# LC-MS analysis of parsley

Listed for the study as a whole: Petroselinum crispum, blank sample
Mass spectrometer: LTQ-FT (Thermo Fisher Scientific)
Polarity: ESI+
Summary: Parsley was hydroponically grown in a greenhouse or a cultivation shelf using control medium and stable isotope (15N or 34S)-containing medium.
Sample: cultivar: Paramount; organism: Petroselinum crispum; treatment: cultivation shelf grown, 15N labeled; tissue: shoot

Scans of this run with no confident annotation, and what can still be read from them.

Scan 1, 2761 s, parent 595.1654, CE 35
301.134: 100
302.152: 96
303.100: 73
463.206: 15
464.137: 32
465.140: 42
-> Ion formula probably C27H31O15+. A better scan would help confirm this.

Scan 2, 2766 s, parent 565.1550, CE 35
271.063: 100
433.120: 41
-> Ion formula probably C26H29O14+. A better scan would help confirm this.

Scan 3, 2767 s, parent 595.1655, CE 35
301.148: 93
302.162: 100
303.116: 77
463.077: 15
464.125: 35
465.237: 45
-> Ion formula probably C27H31O15+. A better scan would help confirm this. Much of the strong signal is not assigned to this ion.

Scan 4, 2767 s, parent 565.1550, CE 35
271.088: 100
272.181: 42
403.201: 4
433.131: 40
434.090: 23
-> Ion formula probably C26H29O14+. A better scan would help confirm this. Much of the strong signal is not assigned to this ion.

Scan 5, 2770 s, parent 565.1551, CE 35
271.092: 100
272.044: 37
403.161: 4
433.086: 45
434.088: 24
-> Ion formula probably C26H29O14+. A better scan would help confirm this. Much of the strong signal is not assigned to this ion.

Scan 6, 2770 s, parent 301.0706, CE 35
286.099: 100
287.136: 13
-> Ion formula C16H13O6+; adduct and structure open. A better scan would help confirm this. Much of the strong signal is not assigned to this ion.

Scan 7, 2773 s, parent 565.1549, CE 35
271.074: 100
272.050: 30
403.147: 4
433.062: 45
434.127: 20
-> Ion formula probably C26H29O14+. A better scan would help confirm this.

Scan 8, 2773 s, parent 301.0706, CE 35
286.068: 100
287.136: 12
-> Ion formula C16H13O6+; adduct and structure open. A better scan would help confirm this. Much of the strong signal is not assigned to this ion.

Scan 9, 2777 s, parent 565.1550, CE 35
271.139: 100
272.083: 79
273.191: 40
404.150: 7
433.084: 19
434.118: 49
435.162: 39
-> Ion formula probably C26H29O14+. A better scan would help confirm this.

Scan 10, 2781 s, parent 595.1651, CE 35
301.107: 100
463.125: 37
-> Ion formula probably C27H31O15+. A better scan would help confirm this. (p = 0.90).
Annotated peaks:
  301.107: C17H17O5+
  463.125: C22H23O11+

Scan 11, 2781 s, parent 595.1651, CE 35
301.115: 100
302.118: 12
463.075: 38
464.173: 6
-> Ion formula probably C27H31O15+. A better scan would help confirm this.

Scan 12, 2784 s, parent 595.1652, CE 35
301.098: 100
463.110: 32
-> Ion formula probably C27H31O15+. A better scan would help confirm this. Much of the strong signal is not assigned to this ion.

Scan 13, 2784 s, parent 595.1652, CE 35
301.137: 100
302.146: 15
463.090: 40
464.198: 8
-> Ion formula C27H31O15+; adduct and structure open. A better scan would help confirm this. Much of the strong signal is not assigned to this ion.

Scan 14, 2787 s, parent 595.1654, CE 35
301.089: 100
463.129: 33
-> Ion formula probably C27H31O15+. A better scan would help confirm this.

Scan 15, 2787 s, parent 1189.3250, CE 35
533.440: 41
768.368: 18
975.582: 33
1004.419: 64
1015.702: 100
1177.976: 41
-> Ion formula probably C54H61O30+. A better scan would help confirm this. Much of the strong signal is not assigned to this ion.

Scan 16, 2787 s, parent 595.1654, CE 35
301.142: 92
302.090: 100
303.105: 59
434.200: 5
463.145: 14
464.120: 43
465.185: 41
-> Ion formula C27H31O15+; adduct and structure open. A better scan would help confirm this.

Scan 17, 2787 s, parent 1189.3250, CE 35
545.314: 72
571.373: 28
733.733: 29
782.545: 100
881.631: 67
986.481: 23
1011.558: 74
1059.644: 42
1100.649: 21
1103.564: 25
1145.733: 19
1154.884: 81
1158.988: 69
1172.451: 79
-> Ion formula probably C54H61O30+. A better scan would help confirm this. Much of the strong signal is not assigned to this ion.

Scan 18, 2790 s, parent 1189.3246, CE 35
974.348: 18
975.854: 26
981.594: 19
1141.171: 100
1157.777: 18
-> Ion formula probably C54H61O30+. A better scan would help confirm this. Much of the strong signal is not assigned to this ion.

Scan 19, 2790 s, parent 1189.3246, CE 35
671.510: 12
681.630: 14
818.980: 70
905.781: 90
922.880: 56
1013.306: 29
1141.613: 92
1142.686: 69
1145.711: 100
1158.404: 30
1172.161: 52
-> Ion formula probably C54H61O30+. A better scan would help confirm this. Much of the strong signal is not assigned to this ion.

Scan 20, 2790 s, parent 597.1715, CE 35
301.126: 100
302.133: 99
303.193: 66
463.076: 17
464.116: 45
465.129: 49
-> Ion formula probably C27H31O15+. The selected precursor is its M+2 isotope peak.

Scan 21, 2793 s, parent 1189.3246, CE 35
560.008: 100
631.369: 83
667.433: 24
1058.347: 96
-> Ion formula probably C54H61O30+. A better scan would help confirm this. Much of the strong signal is not assigned to this ion.

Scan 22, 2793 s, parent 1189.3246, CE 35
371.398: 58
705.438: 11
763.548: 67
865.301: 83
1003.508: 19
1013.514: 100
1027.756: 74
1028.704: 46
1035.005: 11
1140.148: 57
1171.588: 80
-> Ion formula probably C54H61O30+. A better scan would help confirm this. Much of the strong signal is not assigned to this ion.

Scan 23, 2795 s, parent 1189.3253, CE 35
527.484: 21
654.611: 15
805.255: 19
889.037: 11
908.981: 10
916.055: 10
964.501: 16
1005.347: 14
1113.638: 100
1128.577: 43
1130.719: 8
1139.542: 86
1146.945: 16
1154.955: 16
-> Ion formula probably C54H61O30+. A better scan would help confirm this. Much of the strong signal is not assigned to this ion.

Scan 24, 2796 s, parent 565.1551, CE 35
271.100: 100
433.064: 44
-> Ion formula probably C26H29O14+. A better scan would help confirm this.

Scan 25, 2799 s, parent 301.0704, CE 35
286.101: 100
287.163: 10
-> Ion formula probably C16H13O6+. A better scan would help confirm this. Much of the strong signal is not assigned to this ion.

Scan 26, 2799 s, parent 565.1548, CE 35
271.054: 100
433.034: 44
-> Ion formula probably C26H29O14+. (p = 0.63).
Structure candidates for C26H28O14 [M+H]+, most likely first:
  0.13 Apiin, O=c1cc(-c2ccc(O)cc2)oc2cc(OC3OC(CO)C(O)C(O)C3OC3OCC(O)(CO)C3O)cc(O)c12
  0.87 not listed

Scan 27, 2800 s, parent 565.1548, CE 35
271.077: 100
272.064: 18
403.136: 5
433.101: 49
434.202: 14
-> Ion formula probably C26H29O14+. A better scan would help confirm this.

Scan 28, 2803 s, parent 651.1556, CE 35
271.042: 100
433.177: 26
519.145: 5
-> Ion formula probably C29H31O17+. A better scan would help confirm this. Much of the strong signal is not assigned to this ion.

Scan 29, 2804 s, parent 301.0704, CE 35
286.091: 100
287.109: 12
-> Ion formula probably C16H13O6+. A better scan would help confirm this. Much of the strong signal is not assigned to this ion.
